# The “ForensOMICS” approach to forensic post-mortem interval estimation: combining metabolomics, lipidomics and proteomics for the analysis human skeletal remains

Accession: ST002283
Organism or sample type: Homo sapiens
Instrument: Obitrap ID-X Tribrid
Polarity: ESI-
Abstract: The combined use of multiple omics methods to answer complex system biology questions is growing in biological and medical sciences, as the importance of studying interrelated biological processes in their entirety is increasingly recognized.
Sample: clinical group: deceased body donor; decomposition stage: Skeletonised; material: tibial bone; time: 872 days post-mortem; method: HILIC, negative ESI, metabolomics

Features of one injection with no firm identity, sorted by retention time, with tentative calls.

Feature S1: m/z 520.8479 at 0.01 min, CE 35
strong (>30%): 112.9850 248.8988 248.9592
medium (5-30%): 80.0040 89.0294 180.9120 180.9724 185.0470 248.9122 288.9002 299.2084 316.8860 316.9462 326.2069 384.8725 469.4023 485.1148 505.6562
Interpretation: Reads as inorganic or metal-containing ion. (p = 0.80) The spectrum may be mixed.

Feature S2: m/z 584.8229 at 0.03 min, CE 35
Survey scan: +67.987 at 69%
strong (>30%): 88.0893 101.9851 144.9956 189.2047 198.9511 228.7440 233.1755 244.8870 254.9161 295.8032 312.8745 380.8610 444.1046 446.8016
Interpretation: Reads as inorganic or metal-containing ion. (p = 0.65)

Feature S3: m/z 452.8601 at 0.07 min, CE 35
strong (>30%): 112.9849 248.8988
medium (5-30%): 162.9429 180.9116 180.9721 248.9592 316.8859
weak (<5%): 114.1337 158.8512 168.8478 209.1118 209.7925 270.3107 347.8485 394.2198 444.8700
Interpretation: Reads as inorganic or metal-containing ion. (p = 0.80) The spectrum may be mixed.

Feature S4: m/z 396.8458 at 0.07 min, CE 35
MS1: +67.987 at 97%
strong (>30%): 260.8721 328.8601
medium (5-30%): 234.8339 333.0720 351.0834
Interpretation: Reads as inorganic or metal-containing ion. (p = 0.80)

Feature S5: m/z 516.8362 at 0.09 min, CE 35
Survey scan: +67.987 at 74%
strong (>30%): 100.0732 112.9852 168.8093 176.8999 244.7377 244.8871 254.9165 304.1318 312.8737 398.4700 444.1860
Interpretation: Reads as inorganic or metal-containing ion. (p = 0.65)

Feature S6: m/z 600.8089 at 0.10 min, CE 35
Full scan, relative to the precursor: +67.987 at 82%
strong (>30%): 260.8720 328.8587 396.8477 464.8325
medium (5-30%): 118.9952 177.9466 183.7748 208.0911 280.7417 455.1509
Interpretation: Reads as inorganic or metal-containing ion. (p = 0.80)

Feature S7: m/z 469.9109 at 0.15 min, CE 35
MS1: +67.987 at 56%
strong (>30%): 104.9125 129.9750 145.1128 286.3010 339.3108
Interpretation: Probably not a sample metabolite as such: salt cluster ion, C6H6NO15Na6-. This scan alone may not settle the call. (p = 0.72)

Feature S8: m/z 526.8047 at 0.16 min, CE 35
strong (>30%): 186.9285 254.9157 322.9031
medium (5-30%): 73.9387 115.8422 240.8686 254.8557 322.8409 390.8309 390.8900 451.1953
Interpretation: Reads as inorganic or metal-containing ion. (p = 0.80) The spectrum may be mixed.

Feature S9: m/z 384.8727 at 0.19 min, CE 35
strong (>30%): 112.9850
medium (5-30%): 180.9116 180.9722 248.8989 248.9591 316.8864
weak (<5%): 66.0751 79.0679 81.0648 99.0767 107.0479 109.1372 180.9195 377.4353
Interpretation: Reads as inorganic or metal-containing ion. (p = 0.80) The spectrum may be mixed.

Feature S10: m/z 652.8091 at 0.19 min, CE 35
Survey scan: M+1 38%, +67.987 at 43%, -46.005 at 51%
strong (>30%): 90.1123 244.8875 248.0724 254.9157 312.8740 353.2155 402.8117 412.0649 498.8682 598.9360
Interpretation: Reads as inorganic or metal-containing ion. (p = 0.65)

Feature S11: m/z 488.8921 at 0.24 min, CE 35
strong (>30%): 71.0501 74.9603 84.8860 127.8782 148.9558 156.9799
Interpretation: Reads as inorganic or metal-containing ion. (p = 0.65) The spectrum may be mixed.

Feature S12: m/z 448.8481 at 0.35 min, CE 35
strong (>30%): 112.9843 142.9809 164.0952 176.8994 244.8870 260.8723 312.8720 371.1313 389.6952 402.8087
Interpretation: Reads as inorganic or metal-containing ion. (p = 0.65) The spectrum may be mixed.

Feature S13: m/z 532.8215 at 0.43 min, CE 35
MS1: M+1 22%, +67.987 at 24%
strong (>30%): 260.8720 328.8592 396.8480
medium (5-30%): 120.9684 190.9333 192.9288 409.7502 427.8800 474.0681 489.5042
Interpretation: Reads as inorganic or metal-containing ion. (p = 0.80)

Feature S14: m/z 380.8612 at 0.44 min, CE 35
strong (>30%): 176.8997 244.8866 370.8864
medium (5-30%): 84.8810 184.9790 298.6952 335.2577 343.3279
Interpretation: Reads as inorganic or metal-containing ion. (p = 0.65) The spectrum may be mixed.

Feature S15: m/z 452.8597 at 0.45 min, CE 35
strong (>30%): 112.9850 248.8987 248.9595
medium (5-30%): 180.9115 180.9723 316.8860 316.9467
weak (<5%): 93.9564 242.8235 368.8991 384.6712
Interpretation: Reads as inorganic or metal-containing ion. (p = 0.80) The spectrum may be mixed.

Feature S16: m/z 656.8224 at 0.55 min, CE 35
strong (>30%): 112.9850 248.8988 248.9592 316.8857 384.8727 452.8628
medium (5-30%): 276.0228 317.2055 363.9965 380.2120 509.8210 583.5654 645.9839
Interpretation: Reads as inorganic or metal-containing ion. (p = 0.80) The spectrum may be mixed.

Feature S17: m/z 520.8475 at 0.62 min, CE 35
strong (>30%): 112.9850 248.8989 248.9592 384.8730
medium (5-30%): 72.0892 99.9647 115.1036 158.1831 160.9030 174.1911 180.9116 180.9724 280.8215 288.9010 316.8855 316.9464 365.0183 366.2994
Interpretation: Reads as inorganic or metal-containing ion. (p = 0.80) The spectrum may be mixed.

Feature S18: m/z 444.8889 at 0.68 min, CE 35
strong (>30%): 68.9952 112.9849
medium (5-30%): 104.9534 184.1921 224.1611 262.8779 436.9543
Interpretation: Reads as inorganic or metal-containing ion. (p = 0.80) The spectrum may be mixed.

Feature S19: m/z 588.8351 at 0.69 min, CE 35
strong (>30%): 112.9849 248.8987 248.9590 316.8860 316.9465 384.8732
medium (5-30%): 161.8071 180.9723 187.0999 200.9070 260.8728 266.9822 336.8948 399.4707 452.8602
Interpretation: Reads as inorganic or metal-containing ion. (p = 0.80) The spectrum may be mixed.

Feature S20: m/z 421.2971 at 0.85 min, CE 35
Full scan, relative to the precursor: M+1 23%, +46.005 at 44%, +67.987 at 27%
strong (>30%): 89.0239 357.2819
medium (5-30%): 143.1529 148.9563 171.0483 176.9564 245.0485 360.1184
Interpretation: Precursor loses CH2O2 + H2O to 357.2819. Tentative formulas, best first: C25H41O5- 0.38.

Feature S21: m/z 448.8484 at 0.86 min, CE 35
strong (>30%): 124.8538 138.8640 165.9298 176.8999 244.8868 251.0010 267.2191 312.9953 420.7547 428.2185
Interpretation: Reads as inorganic or metal-containing ion. (p = 0.65) The spectrum may be mixed.

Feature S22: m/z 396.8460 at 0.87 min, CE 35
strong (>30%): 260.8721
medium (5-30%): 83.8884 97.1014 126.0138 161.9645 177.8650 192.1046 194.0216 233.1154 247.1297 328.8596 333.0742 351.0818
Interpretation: Reads as inorganic or metal-containing ion. (p = 0.80) The spectrum may be mixed.

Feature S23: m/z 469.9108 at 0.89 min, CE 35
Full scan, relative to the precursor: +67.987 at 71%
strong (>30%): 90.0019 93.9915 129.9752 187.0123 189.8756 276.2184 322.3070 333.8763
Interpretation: Probably not a sample metabolite as such: salt cluster ion, C6H6NO15Na6-. This scan alone may not settle the call. (p = 0.74)

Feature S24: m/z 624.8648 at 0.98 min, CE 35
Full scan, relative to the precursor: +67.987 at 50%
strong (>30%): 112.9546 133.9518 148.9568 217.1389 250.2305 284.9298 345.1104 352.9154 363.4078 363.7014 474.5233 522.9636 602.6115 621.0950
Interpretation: Reads as inorganic or metal-containing ion. (p = 0.65)

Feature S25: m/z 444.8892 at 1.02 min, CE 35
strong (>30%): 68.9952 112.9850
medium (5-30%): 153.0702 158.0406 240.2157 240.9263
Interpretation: Reads as inorganic or metal-containing ion. (p = 0.80) The spectrum may be mixed.
